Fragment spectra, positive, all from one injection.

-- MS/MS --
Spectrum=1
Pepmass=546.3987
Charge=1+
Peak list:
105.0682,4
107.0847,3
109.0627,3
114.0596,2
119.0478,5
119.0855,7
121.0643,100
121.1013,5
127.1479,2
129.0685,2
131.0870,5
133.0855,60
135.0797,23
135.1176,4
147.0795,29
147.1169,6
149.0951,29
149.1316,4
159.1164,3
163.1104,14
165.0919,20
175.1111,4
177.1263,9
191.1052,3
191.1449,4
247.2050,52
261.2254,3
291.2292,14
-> Likely formula C29H52O8 ([M+NH4]+, ion C29H56NO8+). A better scan would help confirm this. Confidence 0.88. It comes off at 18.6 min.
Possible structures for C29H52O8 [M+NH4]+ (probability): CCCCCCCCCc1ccc(OCCOCCOCCOCCOCCOCCOCCO)cc1 0.43; CCCCCCCCCc1ccccc1OCCOCCOCCOCCOCCOCCOCCO 0.04; not listed 0.53
Peak formulas, by exact mass: 119.0478 = C8H7O+; 119.0855 = C9H11+; 121.0643 = C8H9O+; 121.1013 = C9H13+; 135.0797 = C9H11O+; 135.1176 = C10H15+; 147.0795 = C10H11O+; 147.1169 = C11H15+; 149.0951 = C10H13O+; 149.1316 = C11H17+; 163.1104 = C11H15O+; 165.0919 = C10H13O2+; 177.1263 = C12H17O+; 247.2050 = C17H27O+; 291.2292 = C19H31O2+

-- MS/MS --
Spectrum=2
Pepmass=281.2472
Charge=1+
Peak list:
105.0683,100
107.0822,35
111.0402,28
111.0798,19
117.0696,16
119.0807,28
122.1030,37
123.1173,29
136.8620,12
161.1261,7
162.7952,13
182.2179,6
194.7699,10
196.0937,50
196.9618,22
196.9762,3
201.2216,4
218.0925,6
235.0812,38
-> The ion is C18H33O2+. A better scan would help confirm this. Much of the strong signal is not assigned to this ion. It comes off at 19.2 min.

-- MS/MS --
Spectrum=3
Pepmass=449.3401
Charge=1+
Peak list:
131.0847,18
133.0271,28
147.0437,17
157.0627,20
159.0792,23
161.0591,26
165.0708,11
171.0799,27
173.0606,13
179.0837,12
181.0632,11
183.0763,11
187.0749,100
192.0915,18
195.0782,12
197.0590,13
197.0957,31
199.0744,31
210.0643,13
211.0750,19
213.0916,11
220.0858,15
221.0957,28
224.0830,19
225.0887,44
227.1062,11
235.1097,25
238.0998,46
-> Likely formula C31H44O2 ([M+H]+, ion C31H45O2+). Class: Prenol lipids. Confidence 0.78. It comes off at 21.8 min.
Possible structures (probability): CC(=CCC1=C(C)C(=O)c2ccccc2C1=O)CCC=C(C)CCCC(C)CCCC(C)C as [M+H]+ 0.27; Phytonadione epoxide, (E,2S,3R)-, CC(=CCC12OC1(C)C(=O)c1ccccc1C2=O)CCCC(C)CCCC(C)CCCC(C)C as [M+H-H2O]+ 0.09; not listed 0.64
Peak formulas, by exact mass: 131.0847 = C10H11+; 133.0271 = C8H5O2+; 147.0437 = C9H7O2+; 159.0792 = C11H11O+; 161.0591 = C10H9O2+; 165.0708 = C13H9+; 171.0799 = C12H11O+; 173.0606 = C11H9O2+; 179.0837 = C14H11+; 181.0632 = C13H9O+; 187.0749 = C12H11O2+; 197.0590 = C13H9O2+; 197.0957 = C14H13O+; 199.0744 = C13H11O2+; 211.0750 = C14H11O2+; 213.0916 = C14H13O2+; 221.0957 = C16H13O+; 225.0887 = C15H13O2+; 227.1062 = C15H15O2+; 235.1097 = C17H15O+

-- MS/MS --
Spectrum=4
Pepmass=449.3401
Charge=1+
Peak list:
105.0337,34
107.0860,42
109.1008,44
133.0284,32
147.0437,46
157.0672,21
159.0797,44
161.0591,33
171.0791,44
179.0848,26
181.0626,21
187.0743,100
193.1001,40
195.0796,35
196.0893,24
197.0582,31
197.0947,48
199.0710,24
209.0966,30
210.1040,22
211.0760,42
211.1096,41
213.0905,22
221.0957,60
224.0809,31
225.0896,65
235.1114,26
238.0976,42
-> Likely formula C31H44O2 ([M+H]+, ion C31H45O2+). Class: Prenol lipids. Confidence 0.75. It comes off at 22.0 min.
Possible structures (probability): Phytonadione epoxide, (E,2S,3R)-, CC(=CCC12OC1(C)C(=O)c1ccccc1C2=O)CCCC(C)CCCC(C)CCCC(C)C as [M+H-H2O]+ 0.09; CC(C=CCC(C)CCCC(C)CCCC(C)C)=CC=C1C(=O)c2ccccc2C(=O)C1C as [M+H]+ (in silico) 0.06; C#CC(C)(CCCC(C)CCCC(C)CCCC(C)C)C1=C(C)C(=O)c2ccccc2C1=O as [M+H]+ 0.03; not listed 0.82
Peak formulas, by exact mass: 105.0337 = C7H5O+; 107.0860 = C8H11+; 109.1008 = C8H13+; 133.0284 = C8H5O2+; 147.0437 = C9H7O2+; 159.0797 = C11H11O+; 161.0591 = C10H9O2+; 171.0791 = C12H11O+; 179.0848 = C14H11+; 187.0743 = C12H11O2+; 193.1001 = C15H13+; 195.0796 = C14H11O+; 197.0582 = C13H9O2+; 197.0947 = C14H13O+; 209.0966 = C15H13O+; 211.0760 = C14H11O2+; 211.1096 = C15H15O+; 213.0905 = C14H13O2+; 221.0957 = C16H13O+; 225.0896 = C15H13O2+; 235.1114 = C17H15O+

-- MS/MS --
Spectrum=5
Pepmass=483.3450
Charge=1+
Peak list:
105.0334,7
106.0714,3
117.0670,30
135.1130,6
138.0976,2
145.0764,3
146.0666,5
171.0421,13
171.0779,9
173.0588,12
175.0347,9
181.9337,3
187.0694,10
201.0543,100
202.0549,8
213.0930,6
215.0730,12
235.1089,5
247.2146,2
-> Ion formula probably C31H47O4+. A better scan would help confirm this. Confidence 0.73. It comes off at 22.5 min.
Peak formulas, by exact mass: 105.0334 = C7H5O+; 173.0588 = C11H9O2+; 201.0543 = C12H9O3+

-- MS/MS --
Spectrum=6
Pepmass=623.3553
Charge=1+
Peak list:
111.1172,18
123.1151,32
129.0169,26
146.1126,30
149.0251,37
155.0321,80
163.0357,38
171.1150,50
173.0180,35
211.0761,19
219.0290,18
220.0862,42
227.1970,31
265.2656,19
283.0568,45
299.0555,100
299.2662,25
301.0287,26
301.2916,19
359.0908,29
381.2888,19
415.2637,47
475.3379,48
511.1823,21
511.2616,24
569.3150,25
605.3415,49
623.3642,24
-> Neutral losses: H2O to 605.3415. By mass alone: 111.1172 C8H15+. Formula: undetermined. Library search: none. It comes off at 22.8 min.

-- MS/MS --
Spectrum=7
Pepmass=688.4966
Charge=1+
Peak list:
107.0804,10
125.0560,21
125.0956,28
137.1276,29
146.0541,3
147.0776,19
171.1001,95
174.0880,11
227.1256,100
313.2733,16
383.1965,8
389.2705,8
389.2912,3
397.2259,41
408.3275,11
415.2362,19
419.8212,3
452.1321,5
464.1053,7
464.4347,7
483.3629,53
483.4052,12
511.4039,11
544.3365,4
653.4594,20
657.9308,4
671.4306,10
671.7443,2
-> Neutral losses: H2O + NH3 to 653.4594. By mass alone: 107.0804 C3H11N2O2+. Formula: undetermined. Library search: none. It comes off at 23.3 min.

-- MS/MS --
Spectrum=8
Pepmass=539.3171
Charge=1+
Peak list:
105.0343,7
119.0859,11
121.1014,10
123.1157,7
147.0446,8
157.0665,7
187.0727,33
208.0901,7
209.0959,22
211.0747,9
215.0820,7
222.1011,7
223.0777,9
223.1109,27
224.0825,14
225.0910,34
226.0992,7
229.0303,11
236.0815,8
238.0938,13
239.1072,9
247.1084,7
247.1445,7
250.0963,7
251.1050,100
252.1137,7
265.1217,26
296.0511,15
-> By mass alone: 121.1014 C9H13+, 119.0859 C9H11+. Formula: undetermined. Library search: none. It comes off at 23.8 min.

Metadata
Source given for the study: Environmental
Instrument: Agilent 6545 LC/Q-TOF
Treatment: Flutamide
Medium: GAM medium
Title: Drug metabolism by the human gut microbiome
